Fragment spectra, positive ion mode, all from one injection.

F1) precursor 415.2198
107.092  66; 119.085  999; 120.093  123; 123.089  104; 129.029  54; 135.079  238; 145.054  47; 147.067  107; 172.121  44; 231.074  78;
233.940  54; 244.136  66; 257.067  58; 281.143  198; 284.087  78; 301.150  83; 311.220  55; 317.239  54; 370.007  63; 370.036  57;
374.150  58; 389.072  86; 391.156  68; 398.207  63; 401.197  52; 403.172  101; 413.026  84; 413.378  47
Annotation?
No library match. No formula scored well. It comes off at 5.2 min.

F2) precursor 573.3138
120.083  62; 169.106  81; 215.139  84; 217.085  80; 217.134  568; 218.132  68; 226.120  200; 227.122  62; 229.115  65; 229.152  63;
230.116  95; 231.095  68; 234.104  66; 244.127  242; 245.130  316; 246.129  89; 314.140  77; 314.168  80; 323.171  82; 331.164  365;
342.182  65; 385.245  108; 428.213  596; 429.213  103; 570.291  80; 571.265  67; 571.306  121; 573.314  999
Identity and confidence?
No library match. Candidate ion formulas, none certain: C31H45N2O8+ 0.14. It comes off at 2.3 min.

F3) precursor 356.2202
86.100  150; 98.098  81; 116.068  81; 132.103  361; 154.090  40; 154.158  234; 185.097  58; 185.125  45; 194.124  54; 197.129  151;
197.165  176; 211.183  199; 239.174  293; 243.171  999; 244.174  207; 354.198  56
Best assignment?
Tentative composition C17H30N3O5+. Estimated probability 0.57. It comes off at 3.2 min.
Peak formulas, by exact mass: 98.098 C6H12N+; 132.103 C6H14NO2+; 154.158 C10H20N+; 185.097 C13H13O+; 197.129 C10H17N2O2+; 197.165 C11H21N2O+; 239.174 C13H23N2O2+; 243.171 C12H23N2O3+

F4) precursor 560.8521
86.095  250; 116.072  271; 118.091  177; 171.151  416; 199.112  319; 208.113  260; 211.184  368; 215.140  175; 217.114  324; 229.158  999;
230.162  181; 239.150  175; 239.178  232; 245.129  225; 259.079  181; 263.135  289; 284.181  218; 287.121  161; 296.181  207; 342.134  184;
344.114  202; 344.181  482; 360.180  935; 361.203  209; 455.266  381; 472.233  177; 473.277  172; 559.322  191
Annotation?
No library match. No formula scored well. Fragments with one fitting formula: 171.151 C9H19N2O+, 116.072 C5H10NO2+, 86.095 C5H12N+. It comes off at 3.9 min.

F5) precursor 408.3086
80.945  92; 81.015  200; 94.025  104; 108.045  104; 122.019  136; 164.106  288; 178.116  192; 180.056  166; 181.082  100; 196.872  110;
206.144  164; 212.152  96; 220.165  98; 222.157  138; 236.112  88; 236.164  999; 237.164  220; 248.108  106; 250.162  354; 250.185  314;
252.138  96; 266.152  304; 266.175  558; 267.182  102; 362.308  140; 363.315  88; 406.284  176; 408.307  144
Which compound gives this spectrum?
Tentative composition C24H42NO4+. Estimated probability 0.69. It comes off at 7.6 min.
Peak formulas, by exact mass: 108.045 C6H6NO+; 164.106 C10H14NO+; 236.164 C14H22NO2+; 266.175 C15H24NO3+; 362.308 C23H40NO2+ (loss of CH2O2); 408.307 C24H42NO4+ (precursor)

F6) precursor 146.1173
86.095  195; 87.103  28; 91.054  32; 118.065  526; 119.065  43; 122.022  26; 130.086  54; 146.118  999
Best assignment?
The ion is C7H16NO2+. It comes off at 1.0 min.

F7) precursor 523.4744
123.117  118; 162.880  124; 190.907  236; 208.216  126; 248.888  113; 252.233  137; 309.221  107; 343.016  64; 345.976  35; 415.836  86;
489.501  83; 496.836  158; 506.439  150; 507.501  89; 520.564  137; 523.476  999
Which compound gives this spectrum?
Tentative composition C33H63O4+. Another ion of the same compound would help confirm this. It comes off at 8.8 min.

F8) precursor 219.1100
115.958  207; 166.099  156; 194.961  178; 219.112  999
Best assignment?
Tentative composition C10H16N2NaO2+. Another ion of the same compound would help confirm this. It comes off at 7.7 min.

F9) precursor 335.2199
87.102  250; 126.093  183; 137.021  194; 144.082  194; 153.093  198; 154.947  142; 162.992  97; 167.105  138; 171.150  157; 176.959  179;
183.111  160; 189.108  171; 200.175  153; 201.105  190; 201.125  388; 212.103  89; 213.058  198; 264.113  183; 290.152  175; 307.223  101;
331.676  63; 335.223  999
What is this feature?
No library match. No formula scored well. Mass differences fit CO to 307.223. Fragments with one fitting formula: 126.093 C7H12NO+. It comes off at 5.0 min.

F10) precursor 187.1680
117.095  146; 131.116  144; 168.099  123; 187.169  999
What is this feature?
Tentative composition C11H23O2+. It comes off at 5.8 min.

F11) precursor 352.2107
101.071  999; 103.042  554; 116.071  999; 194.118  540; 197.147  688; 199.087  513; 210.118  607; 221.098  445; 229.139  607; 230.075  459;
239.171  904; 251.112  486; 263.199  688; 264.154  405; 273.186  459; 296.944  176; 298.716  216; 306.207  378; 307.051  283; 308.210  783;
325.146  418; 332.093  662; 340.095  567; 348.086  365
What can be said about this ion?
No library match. No formula scored well. Mass differences fit CH2O2 to 306.207. Fragments with one fitting formula: 116.071 C5H10NO2+, 101.071 C4H9N2O+. It comes off at 4.5 min.

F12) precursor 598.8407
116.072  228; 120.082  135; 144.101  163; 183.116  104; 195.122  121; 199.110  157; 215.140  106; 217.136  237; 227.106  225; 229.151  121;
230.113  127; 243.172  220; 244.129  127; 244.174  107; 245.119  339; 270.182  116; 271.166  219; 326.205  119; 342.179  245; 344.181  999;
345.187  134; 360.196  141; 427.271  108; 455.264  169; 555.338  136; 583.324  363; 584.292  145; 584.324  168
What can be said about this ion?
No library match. No formula scored well. Fragments with one fitting formula: 116.072 C5H10NO2+. It comes off at 3.7 min.

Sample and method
Sample origin: Staphylococcus pasteuri
Instrument: maXis
Study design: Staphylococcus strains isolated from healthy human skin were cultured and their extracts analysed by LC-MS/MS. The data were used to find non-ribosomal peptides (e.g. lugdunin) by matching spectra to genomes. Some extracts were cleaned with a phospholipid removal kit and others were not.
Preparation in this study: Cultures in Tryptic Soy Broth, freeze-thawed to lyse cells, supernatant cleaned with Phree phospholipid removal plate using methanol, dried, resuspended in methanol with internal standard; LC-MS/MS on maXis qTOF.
Medium: Tryptic Soy Broth
Setting: healthy human skin isolate
Material: bacterial culture supernatant extract
Extract: methanol
Project: Staphylococcus healthy skin isolates
